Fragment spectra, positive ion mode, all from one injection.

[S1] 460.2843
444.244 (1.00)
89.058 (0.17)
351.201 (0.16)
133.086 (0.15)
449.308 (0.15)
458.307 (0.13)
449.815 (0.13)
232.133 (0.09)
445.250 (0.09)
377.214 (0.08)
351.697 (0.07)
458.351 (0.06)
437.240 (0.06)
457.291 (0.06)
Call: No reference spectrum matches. Candidate ion formulas, none certain: C21H44NNaO6P+, score 0.11. Small ions: 89.058 C4H9O2+. Commonly read as 89.058 (polyethylene glycol unit), though other structures fit. RT 7.1 min.

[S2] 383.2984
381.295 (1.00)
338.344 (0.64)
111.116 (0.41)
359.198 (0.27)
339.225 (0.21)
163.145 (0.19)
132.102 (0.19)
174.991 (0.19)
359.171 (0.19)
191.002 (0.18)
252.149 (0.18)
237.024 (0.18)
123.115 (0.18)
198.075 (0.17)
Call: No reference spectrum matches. No confident formula. Small ions: 111.116 C8H15+. RT 7.7 min.

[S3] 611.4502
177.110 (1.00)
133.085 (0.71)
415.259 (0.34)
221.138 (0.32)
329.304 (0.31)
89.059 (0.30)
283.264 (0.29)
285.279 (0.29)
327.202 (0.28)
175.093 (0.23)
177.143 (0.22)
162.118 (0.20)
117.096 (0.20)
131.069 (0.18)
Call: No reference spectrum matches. No confident formula. Small ions: 89.059 C4H9O2+. Commonly read as 89.059 (polyethylene glycol unit), though other structures fit. RT 7.3 min.

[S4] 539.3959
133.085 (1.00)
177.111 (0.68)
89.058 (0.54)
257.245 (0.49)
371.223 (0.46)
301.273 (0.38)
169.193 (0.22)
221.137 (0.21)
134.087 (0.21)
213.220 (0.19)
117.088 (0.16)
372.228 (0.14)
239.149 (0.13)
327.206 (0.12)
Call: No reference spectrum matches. No confident formula. Small ions: 169.193 C12H25+, 89.058 C4H9O2+. Commonly read as 89.058 (polyethylene glycol unit), though other structures fit. RT 6.6 min.

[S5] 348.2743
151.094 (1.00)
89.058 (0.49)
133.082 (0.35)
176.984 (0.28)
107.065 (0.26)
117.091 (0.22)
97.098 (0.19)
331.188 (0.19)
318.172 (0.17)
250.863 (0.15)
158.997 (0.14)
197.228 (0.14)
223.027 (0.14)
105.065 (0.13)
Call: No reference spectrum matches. No confident formula. Small ions: 105.065 C3H9N2O2+, 89.058 C4H9O2+. Commonly read as 89.058 (polyethylene glycol unit), though other structures fit. RT 7.0 min.

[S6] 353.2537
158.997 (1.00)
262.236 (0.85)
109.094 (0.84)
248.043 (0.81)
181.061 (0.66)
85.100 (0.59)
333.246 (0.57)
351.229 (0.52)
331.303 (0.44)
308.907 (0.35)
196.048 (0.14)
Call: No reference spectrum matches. No confident formula. Losses from the precursor: HF to 333.246. Small ions: 85.100 C6H13+. RT 7.2 min.

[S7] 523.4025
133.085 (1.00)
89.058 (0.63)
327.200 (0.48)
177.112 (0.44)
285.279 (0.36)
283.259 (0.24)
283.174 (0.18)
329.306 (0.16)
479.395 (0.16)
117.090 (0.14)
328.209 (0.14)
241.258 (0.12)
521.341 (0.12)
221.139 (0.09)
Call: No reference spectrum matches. No confident formula. Small ions: 89.058 C4H9O2+. Commonly read as 89.058 (polyethylene glycol unit), though other structures fit. RT 7.3 min.

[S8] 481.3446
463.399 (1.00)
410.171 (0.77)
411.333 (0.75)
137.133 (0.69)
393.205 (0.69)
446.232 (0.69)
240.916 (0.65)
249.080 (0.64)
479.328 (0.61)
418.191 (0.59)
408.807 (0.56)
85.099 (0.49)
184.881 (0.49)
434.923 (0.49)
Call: Ion formula probably C26H50NaO6+. Another ion of the same compound would help confirm this. Some main peaks are unassigned, so the spectrum may be mixed. RT 7.8 min.

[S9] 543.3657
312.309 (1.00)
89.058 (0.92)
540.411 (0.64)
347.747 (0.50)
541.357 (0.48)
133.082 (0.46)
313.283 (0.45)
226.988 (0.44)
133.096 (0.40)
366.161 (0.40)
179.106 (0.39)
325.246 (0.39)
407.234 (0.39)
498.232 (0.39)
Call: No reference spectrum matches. No confident formula. Small ions: 133.096 C5H13N2O2+, 89.058 C4H9O2+. Commonly read as 89.058 (polyethylene glycol unit), though other structures fit. RT 7.6 min.

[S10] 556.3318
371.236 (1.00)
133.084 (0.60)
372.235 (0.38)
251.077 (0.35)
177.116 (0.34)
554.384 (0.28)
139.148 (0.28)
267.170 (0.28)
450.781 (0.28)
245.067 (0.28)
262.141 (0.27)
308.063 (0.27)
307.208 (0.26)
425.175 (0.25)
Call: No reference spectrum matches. No confident formula. Small ions: 139.148 C10H19+. RT 6.5 min.

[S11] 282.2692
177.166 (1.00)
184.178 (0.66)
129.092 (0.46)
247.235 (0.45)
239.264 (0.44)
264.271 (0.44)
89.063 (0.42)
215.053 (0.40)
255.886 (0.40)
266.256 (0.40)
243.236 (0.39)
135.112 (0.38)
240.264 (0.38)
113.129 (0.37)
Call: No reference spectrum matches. No confident formula. Losses from the precursor: HNCO to 239.264. RT 7.3 min.

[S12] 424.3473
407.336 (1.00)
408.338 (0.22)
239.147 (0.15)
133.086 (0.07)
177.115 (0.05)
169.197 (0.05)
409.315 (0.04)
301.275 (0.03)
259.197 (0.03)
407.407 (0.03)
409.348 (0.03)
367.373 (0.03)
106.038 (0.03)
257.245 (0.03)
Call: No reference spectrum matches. Candidate ion formulas, none certain: C25H46NO4+, score 0.17. RT 6.7 min.

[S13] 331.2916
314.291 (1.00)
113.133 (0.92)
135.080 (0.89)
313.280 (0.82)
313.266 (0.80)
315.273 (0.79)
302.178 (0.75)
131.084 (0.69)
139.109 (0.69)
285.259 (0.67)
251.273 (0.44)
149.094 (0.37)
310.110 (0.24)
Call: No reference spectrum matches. No confident formula. Losses from the precursor: H2O to 313.280. Small ions: 113.133 C8H17+. RT 7.9 min.

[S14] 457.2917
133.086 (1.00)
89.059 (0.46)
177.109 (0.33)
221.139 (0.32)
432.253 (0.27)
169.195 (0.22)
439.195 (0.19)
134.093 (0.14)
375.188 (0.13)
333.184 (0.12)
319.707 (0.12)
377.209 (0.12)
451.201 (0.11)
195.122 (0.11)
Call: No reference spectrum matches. No confident formula. Small ions: 169.195 C12H25+, 89.059 C4H9O2+. Commonly read as 89.059 (polyethylene glycol unit), though other structures fit. RT 6.5 min.

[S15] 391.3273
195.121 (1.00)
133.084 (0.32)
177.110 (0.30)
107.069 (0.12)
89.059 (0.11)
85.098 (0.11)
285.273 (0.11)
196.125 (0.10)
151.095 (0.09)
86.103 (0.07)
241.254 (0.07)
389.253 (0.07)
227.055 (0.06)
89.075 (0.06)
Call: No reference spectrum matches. No confident formula. Small ions: 107.069 C4H11O3+, 89.059 C4H9O2+. RT 7.4 min.

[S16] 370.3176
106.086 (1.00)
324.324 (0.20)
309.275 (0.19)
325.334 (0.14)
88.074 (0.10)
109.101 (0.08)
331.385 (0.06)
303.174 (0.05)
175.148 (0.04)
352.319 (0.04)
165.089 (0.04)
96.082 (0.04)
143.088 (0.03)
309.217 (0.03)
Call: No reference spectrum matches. No confident formula. Small ions: 106.086 C4H12NO2+, 88.074 C4H10NO+. RT 6.8 min.

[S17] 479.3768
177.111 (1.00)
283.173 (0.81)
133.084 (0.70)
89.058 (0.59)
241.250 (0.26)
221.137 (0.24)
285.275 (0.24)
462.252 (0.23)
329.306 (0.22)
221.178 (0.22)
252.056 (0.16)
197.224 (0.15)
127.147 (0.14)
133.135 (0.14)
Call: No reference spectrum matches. No confident formula. Small ions: 133.135 C6H17N2O+, 127.147 C9H19+. RT 7.3 min.

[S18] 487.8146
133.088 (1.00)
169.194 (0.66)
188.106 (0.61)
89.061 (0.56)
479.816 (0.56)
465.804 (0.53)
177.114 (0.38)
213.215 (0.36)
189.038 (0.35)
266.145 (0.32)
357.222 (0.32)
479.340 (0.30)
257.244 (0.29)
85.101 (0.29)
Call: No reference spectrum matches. No confident formula. Small ions: 169.194 C12H25+, 89.061 C4H9O2+, 85.101 C6H13+. Commonly read as 89.061 (polyethylene glycol unit), though other structures fit. RT 6.5 min.

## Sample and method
Organism or sample type: Homo sapiens
Acquired on: maXis
Extract: ethanol-water 1:1
Method: C18 reverse phase, ESI positive, maXis
Material: facial skin swab
Clinical group: healthy
Study: Shiseido skin samples
